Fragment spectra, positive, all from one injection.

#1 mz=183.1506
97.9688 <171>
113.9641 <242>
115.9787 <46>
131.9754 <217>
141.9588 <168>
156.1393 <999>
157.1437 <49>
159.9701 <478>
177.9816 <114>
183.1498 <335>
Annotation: C10H19N2O+; most likely C10H18N2O as [M+H]+. No structure assigned. Much of the strong signal is not assigned to this ion. Retention time: 105 s.

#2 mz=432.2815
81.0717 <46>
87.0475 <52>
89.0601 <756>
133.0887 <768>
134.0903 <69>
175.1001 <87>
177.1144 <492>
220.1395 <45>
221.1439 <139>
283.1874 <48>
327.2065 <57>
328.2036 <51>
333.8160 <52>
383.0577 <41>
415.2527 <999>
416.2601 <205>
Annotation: Best ion formula, uncertain: C18H42NO10+. Another ion of the same compound would help confirm this. Retention time: 107 s.

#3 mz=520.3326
87.0438 <64> C4H7O2+
89.0603 <624> C4H9O2+ (*CCOCCO)
90.0670 <49>
103.0398 <43> C4H7O3+
131.0700 <41> C6H11O3+
133.0873 <999> C6H13O3+ (*CCOCCOCCO)
134.0891 <90>
175.1007 <95>
177.1125 <349> C8H17O4+ (*CCOCCOCCOCCO)
178.1166 <62>
221.1387 <170> C10H21O5+ (*CCOCCOCCOCCOCCO)
265.1641 <87>
415.2551 <77> C18H39O10+ (*OCCOCCOCCOCCOCCOCCOCCOCCOCCO)
459.2818 <95> C20H43O11+ (*OCCOCCOCCOCCOCCOCCOCCOCCOCCOCCO)
503.3053 <550>
504.3094 <179>
517.2202 <50>
520.3380 <231> C22H50NO12+ (precursor)
Annotation: [M+NH4]+ of C22H46O12, probably undecaethylene glycol, OCCOCCOCCOCCOCCOCCOCCOCCOCCOCCOCCO. Class: Organooxygen compounds. (p = 0.83). Retention time: 131 s.
Possible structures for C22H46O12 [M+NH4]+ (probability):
83% undecaethylene glycol, OCCOCCOCCOCCOCCOCCOCCOCCOCCOCCOCCO
17% other

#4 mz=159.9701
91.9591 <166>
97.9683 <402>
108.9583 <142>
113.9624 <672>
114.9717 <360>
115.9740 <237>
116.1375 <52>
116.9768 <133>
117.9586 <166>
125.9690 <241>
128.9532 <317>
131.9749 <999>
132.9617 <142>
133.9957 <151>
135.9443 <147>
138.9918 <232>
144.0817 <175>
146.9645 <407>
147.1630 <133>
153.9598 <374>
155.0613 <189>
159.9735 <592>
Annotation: Likely inorganic or metal-containing ion. This scan alone may not settle the call. (p = 0.66). Retention time: 132 s.

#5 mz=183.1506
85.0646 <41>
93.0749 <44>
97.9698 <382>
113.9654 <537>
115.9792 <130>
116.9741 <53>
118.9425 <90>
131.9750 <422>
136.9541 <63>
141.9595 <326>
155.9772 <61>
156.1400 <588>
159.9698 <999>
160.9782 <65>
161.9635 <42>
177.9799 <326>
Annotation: C10H19N2O+; most likely C10H18N2O as [M+H]+. No structure assigned. Much of the strong signal is not assigned to this ion. Retention time: 137 s.

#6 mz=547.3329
87.0446 <68> C4H7O2+
89.0599 <874> C4H9O2+ (*CCOCCO)
131.0706 <45> C6H11O3+
133.0867 <999> C6H13O3+ (*CCOCCOCCO)
134.0907 <58>
177.1131 <430> C8H17O4+ (*CCOCCOCCOCCO)
221.1394 <65> C10H21O5+ (*CCOCCOCCOCCOCCO)
547.3324 <130> C24H51O13+ (precursor)
Annotation: [M+H]+ of C24H50O13, probably dodecaethylene glycol, OCCOCCOCCOCCOCCOCCOCCOCCOCCOCCOCCOCCO. Class: Organooxygen compounds. (p = 0.71). Retention time: 139 s.
Possible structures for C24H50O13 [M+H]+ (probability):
71% dodecaethylene glycol, OCCOCCOCCOCCOCCOCCOCCOCCOCCOCCOCCOCCO
29% other

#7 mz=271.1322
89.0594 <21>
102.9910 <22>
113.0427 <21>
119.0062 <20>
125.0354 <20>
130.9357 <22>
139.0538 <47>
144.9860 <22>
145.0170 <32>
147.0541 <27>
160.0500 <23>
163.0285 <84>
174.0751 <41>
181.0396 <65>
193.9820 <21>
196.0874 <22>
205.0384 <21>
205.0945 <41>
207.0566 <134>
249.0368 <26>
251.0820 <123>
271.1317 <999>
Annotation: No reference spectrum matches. No formula scored well. Fragments with one fitting formula: 89.0594 C4H9O2+. Often a marker: 89.0594 (polyethylene glycol unit); isomers are possible. Retention time: 140 s.

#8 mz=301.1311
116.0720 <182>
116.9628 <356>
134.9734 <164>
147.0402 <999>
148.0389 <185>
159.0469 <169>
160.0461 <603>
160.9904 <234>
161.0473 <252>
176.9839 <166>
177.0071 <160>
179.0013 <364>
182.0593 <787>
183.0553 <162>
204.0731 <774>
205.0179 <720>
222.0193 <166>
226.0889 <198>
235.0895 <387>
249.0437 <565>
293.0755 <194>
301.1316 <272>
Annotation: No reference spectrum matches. No formula scored well. Fragments with one fitting formula: 116.0720 C5H10NO2+. Retention time: 142 s.

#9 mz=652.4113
87.0448 <112> C4H7O2+
89.0603 <690> C4H9O2+ (*CCOCCO)
90.0633 <51>
131.0714 <75> C6H11O3+
133.0865 <999> C6H13O3+ (*CCOCCOCCO)
134.0903 <125>
177.1129 <605> C8H17O4+ (*CCOCCOCCOCCO)
221.1412 <192> C13H19NO2+•
239.1472 <52>
265.1667 <139> C12H25O6+ (*CCOCCOCCOCCOCCOCCO)
309.1963 <74>
327.2047 <75> C14H31O8+ (*OCCOCCOCCOCCOCCOCCOCCO)
353.2130 <88> C23H29O3+
371.2258 <55>
503.3058 <73> C22H47O12+ (*OCCOCCOCCOCCOCCOCCOCCOCCOCCOCCOCCO)
591.3611 <93> C26H55O14+ (*OCCOCCOCCOCCOCCOCCOCCOCCOCCOCCOCCOCCOCCO)
635.3828 <930>
636.3912 <190>
637.3869 <75>
652.4141 <820> C28H62NO15+ (precursor)
Annotation: [M+NH4]+ of C28H58O15, probably HO-PEG14-OH, OCCOCCOCCOCCOCCOCCOCCOCCOCCOCCOCCOCCOCCOCCO. Class: Organooxygen compounds. (p = 0.85). Retention time: 144 s.
Possible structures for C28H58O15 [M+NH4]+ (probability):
85% HO-PEG14-OH, OCCOCCOCCOCCOCCOCCOCCOCCOCCOCCOCCOCCOCCOCCO
15% other

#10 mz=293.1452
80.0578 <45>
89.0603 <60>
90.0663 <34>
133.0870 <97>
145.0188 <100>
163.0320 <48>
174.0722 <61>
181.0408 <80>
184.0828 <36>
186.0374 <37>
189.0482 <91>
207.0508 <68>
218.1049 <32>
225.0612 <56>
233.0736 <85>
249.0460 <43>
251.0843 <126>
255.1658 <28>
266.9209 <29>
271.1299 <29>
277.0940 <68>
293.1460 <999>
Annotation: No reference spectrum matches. No formula scored well. Mass differences fit C8H13NO5 to 90.0663. Fragments with one fitting formula: 89.0603 C4H9O2+. Often a marker: 89.0603 (polyethylene glycol unit); isomers are possible. Retention time: 145 s.

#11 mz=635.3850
87.0449 <109> C4H7O2+
89.0602 <844> C4H9O2+ (*CCOCCO)
90.0645 <44>
131.0713 <83> C6H11O3+
133.0868 <999> C6H13O3+ (*CCOCCOCCO)
134.0910 <45>
175.0984 <124> C8H15O4+
177.1132 <644> C8H17O4+ (*CCOCCOCCOCCO)
221.1399 <154> C10H21O5+ (*CCOCCOCCOCCOCCO)
265.1687 <56>
309.1950 <44>
327.2054 <42>
591.3540 <49>
635.3851 <147> C28H59O15+ (precursor)
Annotation: [M+H]+ of C28H58O15, probably HO-PEG14-OH, OCCOCCOCCOCCOCCOCCOCCOCCOCCOCCOCCOCCOCCOCCO. Class: Organooxygen compounds. (p = 0.79). Retention time: 147 s.
Possible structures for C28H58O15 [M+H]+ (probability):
79% HO-PEG14-OH, OCCOCCOCCOCCOCCOCCOCCOCCOCCOCCOCCOCCOCCOCCO
21% other

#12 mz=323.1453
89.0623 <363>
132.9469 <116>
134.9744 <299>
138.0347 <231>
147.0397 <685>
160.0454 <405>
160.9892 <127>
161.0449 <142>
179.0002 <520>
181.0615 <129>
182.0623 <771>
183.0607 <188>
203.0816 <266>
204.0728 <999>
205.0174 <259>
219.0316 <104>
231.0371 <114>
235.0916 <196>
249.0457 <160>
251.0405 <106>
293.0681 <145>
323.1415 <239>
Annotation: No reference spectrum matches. No formula scored well. Retention time: 147 s.

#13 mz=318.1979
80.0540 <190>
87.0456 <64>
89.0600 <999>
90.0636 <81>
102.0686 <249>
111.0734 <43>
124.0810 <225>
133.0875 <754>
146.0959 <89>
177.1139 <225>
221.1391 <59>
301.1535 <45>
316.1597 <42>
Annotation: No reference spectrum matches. No formula scored well. Fragments with one fitting formula: 89.0600 C4H9O2+, 87.0456 C4H7O2+. Often a marker: 89.0600 (polyethylene glycol unit); isomers are possible. Retention time: 147 s.

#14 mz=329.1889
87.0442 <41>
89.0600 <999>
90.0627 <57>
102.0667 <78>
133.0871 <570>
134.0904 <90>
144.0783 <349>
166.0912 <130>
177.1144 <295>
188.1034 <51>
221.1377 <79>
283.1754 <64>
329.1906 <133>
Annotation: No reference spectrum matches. No formula scored well. Fragments with one fitting formula: 133.0871 C6H13O3+, 89.0600 C4H9O2+. Often a marker: 133.0871 (polyethylene glycol unit), 89.0600 (polyethylene glycol unit); isomers are possible. Retention time: 148 s.

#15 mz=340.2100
80.0547 <207>
87.0440 <73> C4H7O2+
89.0607 <999>
102.0682 <315>
111.0747 <84>
124.0816 <196>
131.0734 <64>
133.0867 <926>
146.0924 <111>
155.1004 <123>
177.1131 <254>
221.1410 <48>
337.6787 <82>
338.1743 <90>
Annotation: Best ion formula, uncertain: C18H30NO5+. This scan alone may not settle the call. (p = 0.58). Retention time: 149 s.

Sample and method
Source: Homo sapiens
Instrument: maXis
Preparation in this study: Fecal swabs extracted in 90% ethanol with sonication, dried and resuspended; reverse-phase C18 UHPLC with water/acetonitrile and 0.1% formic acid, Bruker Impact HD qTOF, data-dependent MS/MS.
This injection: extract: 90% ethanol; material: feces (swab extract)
Project: AMG 500 09202016
